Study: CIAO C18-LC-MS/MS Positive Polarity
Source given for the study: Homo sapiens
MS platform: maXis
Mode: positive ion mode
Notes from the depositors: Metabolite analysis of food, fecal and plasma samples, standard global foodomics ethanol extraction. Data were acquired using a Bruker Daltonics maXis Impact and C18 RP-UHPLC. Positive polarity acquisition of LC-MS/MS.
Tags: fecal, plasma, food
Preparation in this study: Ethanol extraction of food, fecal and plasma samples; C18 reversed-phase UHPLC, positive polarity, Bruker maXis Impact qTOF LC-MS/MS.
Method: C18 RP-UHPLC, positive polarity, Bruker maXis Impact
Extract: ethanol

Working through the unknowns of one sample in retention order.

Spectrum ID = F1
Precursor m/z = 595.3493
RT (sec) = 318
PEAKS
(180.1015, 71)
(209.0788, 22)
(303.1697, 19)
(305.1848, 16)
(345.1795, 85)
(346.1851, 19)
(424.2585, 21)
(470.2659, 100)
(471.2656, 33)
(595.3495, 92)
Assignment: Best ion formula, uncertain: C33H47N4O6+. Confidence 0.56.
Annotated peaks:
180.1015 C10H14NO2+
303.1697 C17H23N2O3+
305.1848 C17H25N2O3+
345.1795 C19H25N2O4+
424.2585 C25H34N3O3+ (loss of C8H13NO3)
471.2656 C30H35N2O3+ (loss of C3H12N2O3)
595.3495 C33H47N4O6+ precursor

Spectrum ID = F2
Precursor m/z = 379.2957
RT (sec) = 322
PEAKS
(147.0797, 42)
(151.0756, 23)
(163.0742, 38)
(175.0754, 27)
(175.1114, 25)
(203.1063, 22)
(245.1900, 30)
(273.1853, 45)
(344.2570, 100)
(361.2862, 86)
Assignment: Best ion formula, uncertain: C22H39N2O3+. Confidence 0.54.
Annotated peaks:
147.0797 C10H11O+
151.0756 C9H11O2+
163.0742 C10H11O2+
175.0754 C11H11O2+
175.1114 C12H15O+
203.1063 C13H15O2+ (loss of C9H24N2O)
245.1900 C17H25O+ (loss of C5H14N2O2)
344.2570 C22H34NO2+ (loss of H2O + NH3)

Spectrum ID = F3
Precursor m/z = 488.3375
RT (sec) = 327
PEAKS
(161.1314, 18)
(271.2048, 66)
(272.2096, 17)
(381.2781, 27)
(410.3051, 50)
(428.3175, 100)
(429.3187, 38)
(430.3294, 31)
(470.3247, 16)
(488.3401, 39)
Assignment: Ion C29H46NO5+, likely [M+H]+ of C29H45NO5; structure open. Confidence 0.93.
Annotated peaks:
161.1314 C12H17+
271.2048 C19H27O+
381.2781 C26H37O2+ (loss of C3H9NO3)
410.3051 C27H40NO2+ (loss of C2H6O3)
430.3294 C27H44NO3+ (loss of C2H2O2)
470.3247 C29H44NO4+ (loss of H2O)
488.3401 C29H46NO5+ precursor

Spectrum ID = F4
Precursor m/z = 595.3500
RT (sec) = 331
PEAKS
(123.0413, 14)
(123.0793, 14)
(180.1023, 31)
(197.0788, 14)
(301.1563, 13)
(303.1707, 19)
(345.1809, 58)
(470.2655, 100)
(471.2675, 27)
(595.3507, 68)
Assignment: Best ion formula, uncertain: C33H47N4O6+. Confidence 0.54.
Annotated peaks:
180.1023 C10H14NO2+
301.1563 C20H19N3+•
303.1707 C17H23N2O3+
345.1809 C19H25N2O4+
595.3507 C33H47N4O6+ precursor

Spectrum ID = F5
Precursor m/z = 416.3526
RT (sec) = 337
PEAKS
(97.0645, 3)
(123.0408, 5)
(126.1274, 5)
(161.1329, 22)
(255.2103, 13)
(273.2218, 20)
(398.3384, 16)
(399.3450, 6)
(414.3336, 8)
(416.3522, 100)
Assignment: [M+H]+ of C27H45NO2, probably Tomatidine, CC1CCC2(NC1)OC1CC3C4CCC5CC(O)CCC5(C)C4CCC3(C)C1C2C. Likely class: Steroids and steroid derivatives. Confidence 0.76.
Ranked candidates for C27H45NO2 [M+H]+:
Tomatidine, CC1CCC2(NC1)OC1CC3C4CCC5CC(O)CCC5(C)C4CCC3(C)C1C2C, p=0.76
none of these, p=0.24
Annotated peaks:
97.0645 C6H9O+
126.1274 C8H16N+
161.1329 C12H17+
255.2103 C19H27+ (loss of C8H19NO2)
273.2218 C19H29O+ (loss of C8H17NO)
416.3522 C27H46NO2+ precursor

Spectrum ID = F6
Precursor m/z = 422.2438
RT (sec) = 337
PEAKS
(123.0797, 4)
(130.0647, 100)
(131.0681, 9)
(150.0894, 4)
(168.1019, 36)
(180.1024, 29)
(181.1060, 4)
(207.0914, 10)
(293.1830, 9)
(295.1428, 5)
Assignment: Ion C25H32N3O3+, likely [M+H]+ of C25H31N3O3; structure open. Confidence 0.87.
Annotated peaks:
130.0647 C9H8N+
168.1019 C9H14NO2+
180.1024 C10H14NO2+
207.0914 C14H11N2+
295.1428 C18H19N2O2+ (loss of C7H13NO)

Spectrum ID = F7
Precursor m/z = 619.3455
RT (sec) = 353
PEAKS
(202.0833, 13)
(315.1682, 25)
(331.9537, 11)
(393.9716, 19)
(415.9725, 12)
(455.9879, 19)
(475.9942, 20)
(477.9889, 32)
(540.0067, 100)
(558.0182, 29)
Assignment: Best ion formula, uncertain: C33H48N4NaO6+. This scan alone may not settle the call. Much of the strong signal is not assigned to this ion.

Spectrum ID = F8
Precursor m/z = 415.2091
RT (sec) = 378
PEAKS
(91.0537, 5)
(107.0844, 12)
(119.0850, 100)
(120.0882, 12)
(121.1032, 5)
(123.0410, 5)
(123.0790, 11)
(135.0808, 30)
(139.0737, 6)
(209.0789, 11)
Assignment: Ion C22H32NaO6+, likely [M+Na]+ of C22H32O6; structure open. Confidence 0.75.
Ranked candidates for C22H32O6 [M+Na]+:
CC(=O)OCC(=CC(=O)O)CCC1C(C=O)=CC(O)C2C(C)(C)CCCC12C, p=0.15
none of these, p=0.85
Annotated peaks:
91.0537 C7H7+
107.0844 C8H11+
119.0850 C9H11+
135.0808 C9H11O+

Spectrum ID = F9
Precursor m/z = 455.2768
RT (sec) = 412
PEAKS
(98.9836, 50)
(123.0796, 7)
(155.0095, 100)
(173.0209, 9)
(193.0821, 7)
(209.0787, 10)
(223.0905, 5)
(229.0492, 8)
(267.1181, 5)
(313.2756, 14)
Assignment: Ion C21H44O8P+, likely [M+H]+ of C21H43O8P; structure open. This scan alone may not settle the call. Confidence 0.92.
Ranked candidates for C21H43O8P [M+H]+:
CCCCCCCCCCCCCCCC(=O)OCC(O)COP(=O)(O)OCCO (in silico), p=0.16
CCCCCCCCCCCCCC(=O)OCC(O)COP(=O)(O)OCC(O)CC, p=0.06
CCCCCCCCCCCCCCCC(=O)OCC(COP(=O)(O)O)OCCO, p=0.04
none of these, p=0.74
Annotated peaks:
98.9836 H4O4P+
155.0095 C3H8O5P+
173.0209 C3H10O6P+

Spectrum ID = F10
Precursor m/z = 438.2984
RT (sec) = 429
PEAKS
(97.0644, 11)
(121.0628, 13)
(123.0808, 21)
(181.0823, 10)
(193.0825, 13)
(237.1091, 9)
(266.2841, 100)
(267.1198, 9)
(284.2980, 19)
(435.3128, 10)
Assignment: Tentatively the lipid LPE O-16:1 (C21H44NO6P, [M+H]+). Confidence 0.65.
Annotated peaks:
97.0644 C6H9O+
266.2841 C18H36N+ (loss of C3H9O6P)

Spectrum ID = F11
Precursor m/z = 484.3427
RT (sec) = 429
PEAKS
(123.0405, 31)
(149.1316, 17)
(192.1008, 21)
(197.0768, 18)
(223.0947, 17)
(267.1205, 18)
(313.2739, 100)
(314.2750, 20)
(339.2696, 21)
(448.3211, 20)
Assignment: Best ion formula, uncertain: C30H46NO4+.

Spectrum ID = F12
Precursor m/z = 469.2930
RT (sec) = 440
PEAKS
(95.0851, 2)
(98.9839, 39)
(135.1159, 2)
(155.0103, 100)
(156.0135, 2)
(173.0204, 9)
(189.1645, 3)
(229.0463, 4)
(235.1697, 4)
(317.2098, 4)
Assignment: Tentatively the lipid LPG O-16:1 (C22H45O8P, [M+H]+). Confidence 0.67.
Annotated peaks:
98.9839 H4O4P+
155.0103 C3H8O5P+
173.0204 C3H10O6P+
229.0463 C6H14O7P+
235.1697 C15H23O2+
317.2098 C20H29O3+ (loss of C2H17O5P)

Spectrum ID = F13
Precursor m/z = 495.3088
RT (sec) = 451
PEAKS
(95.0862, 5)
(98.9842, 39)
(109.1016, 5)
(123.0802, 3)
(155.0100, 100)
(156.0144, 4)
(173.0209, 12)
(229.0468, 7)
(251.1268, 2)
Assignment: Ion C24H48O8P+, likely [M+H]+ of C24H47O8P; structure open. Confidence 0.97.
Annotated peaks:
95.0862 C7H11+
98.9842 H4O4P+
109.1016 C8H13+
155.0100 C3H8O5P+
173.0209 C3H10O6P+
229.0468 C6H14O7P+

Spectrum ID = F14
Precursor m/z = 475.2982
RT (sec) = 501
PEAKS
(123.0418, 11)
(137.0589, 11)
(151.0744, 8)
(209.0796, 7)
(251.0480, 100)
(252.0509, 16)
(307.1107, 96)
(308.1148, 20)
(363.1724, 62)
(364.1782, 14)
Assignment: Best ion formula, uncertain: C28H44O4P+.

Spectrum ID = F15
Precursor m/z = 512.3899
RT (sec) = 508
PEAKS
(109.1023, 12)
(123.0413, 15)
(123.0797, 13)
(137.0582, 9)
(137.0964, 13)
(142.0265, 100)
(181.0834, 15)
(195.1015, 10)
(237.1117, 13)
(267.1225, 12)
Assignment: Best ion formula, uncertain: C29H55NO4P+. Confidence 0.67.
Ranked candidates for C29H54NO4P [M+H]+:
CC(C)CCCC(C)C1CCC2C3CCC4CC(OP(=O)(O)OCCN)CCC4(C)C3CCC12C (in silico), p=0.13
CC(C)CCCC(C)C1CCC2C3CCC4CC(NCCOP(=O)(O)O)CCC4(C)C3CCC12C (in silico), p=0.03
none of these, p=0.84
Annotated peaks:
137.0964 C9H13O+
142.0265 C2H9NO4P+

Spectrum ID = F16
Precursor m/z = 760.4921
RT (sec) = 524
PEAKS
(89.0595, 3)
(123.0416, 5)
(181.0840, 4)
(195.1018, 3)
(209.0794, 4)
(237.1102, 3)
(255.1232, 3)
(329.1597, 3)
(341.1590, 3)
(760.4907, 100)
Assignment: By mass alone: 89.0595 C4H9O2+. Possible markers: 89.0595 (polyethylene glycol unit).

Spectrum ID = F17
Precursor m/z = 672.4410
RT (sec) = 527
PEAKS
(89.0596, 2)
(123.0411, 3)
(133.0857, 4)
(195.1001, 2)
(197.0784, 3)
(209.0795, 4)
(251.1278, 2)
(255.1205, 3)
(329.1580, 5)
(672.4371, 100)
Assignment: By mass alone: 133.0857 C6H13O3+, 89.0596 C4H9O2+. Possible markers: 133.0857 (polyethylene glycol unit), 89.0596 (polyethylene glycol unit).

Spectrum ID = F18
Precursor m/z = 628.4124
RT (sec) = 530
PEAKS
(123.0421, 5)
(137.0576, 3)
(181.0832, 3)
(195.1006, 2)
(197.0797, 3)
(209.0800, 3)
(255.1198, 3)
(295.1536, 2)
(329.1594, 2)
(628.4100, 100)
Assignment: Best ion formula, uncertain: C28H54N9O7+. This spectrum alone may not be enough to confirm it. Confidence 0.54.

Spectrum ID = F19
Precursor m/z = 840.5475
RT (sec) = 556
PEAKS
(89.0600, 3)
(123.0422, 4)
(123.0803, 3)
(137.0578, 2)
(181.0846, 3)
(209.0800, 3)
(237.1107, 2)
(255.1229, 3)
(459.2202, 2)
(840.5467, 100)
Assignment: By mass alone: 89.0600 C4H9O2+. Possible markers: 89.0600 (polyethylene glycol unit).

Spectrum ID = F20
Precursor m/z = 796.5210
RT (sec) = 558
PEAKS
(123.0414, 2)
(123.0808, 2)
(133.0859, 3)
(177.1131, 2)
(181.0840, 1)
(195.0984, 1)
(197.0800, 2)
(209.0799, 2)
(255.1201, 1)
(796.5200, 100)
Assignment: By mass alone: 133.0859 C6H13O3+. Possible markers: 133.0859 (polyethylene glycol unit).

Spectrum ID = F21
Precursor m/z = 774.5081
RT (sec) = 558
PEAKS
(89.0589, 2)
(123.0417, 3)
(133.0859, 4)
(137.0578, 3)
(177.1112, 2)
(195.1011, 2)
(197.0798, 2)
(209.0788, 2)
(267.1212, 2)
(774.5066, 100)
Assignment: By mass alone: 133.0859 C6H13O3+, 89.0589 C4H9O2+. Possible markers: 133.0859 (polyethylene glycol unit), 89.0589 (polyethylene glycol unit).

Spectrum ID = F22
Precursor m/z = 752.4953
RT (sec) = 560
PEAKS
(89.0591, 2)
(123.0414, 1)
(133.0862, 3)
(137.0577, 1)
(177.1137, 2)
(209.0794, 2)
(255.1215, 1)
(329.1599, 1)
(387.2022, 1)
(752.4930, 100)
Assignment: By mass alone: 133.0862 C6H13O3+, 89.0591 C4H9O2+. Possible markers: 133.0862 (polyethylene glycol unit), 89.0591 (polyethylene glycol unit).

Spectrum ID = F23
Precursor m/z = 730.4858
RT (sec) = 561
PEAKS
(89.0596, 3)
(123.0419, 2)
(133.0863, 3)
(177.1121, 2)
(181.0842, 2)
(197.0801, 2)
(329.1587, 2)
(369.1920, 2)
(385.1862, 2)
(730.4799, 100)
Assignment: By mass alone: 133.0863 C6H13O3+, 89.0596 C4H9O2+. Possible markers: 133.0863 (polyethylene glycol unit), 89.0596 (polyethylene glycol unit).

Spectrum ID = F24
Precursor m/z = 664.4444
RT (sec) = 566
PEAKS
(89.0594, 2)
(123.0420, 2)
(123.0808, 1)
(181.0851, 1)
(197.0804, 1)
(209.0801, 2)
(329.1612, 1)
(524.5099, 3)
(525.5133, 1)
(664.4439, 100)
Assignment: Best ion formula, uncertain: C30H66NO14+. This spectrum alone may not be enough to confirm it. Confidence 0.53.
Annotated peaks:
89.0594 C4H9O2+
329.1612 C19H23NO4+•
664.4439 C30H66NO14+ precursor

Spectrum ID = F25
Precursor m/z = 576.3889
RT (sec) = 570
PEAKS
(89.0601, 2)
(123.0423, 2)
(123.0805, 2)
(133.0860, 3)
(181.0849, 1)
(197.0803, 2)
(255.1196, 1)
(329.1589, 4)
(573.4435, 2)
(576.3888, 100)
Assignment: By mass alone: 133.0860 C6H13O3+, 89.0601 C4H9O2+. Possible markers: 133.0860 (polyethylene glycol unit), 89.0601 (polyethylene glycol unit).

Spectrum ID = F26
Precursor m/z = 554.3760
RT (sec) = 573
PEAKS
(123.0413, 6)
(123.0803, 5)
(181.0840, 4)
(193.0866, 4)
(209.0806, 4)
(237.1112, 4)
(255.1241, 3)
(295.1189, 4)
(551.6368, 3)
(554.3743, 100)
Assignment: No annotation.

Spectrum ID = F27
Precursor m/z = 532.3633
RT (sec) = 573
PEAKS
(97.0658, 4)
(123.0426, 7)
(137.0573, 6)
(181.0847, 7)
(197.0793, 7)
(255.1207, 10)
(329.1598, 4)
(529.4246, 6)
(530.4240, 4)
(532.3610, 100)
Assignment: Not annotated.

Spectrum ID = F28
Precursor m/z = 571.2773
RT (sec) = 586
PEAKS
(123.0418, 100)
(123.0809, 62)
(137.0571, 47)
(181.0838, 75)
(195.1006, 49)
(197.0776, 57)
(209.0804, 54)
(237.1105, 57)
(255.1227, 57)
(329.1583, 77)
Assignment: No annotation.

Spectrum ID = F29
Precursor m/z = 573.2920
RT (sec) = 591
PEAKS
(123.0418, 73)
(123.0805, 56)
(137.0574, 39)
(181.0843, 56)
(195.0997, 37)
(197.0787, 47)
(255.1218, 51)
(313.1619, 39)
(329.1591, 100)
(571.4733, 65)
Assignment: Not annotated.

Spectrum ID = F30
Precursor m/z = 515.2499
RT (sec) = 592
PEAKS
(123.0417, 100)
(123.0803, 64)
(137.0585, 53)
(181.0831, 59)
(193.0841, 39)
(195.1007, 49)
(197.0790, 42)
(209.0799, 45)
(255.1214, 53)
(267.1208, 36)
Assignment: No confident match or formula.

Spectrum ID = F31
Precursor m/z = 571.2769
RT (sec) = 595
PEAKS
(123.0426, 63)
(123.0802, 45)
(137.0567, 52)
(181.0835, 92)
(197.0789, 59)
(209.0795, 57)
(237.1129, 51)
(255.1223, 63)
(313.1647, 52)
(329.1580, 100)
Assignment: Unassigned.

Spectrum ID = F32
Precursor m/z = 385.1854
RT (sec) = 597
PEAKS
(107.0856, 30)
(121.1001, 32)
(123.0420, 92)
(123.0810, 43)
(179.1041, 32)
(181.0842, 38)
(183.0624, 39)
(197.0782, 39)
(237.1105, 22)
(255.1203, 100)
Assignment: By mass alone: 121.1001 C9H13+, 107.0856 C8H11+.

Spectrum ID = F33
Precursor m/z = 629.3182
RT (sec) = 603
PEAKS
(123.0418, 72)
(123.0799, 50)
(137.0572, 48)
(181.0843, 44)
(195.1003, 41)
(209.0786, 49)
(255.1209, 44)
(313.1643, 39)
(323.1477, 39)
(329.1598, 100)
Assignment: No confident match or formula.

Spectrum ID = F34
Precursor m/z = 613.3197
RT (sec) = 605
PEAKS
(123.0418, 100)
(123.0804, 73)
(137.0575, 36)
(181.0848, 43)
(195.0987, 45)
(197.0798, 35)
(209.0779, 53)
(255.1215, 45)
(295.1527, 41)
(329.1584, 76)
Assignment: No confident match or formula.
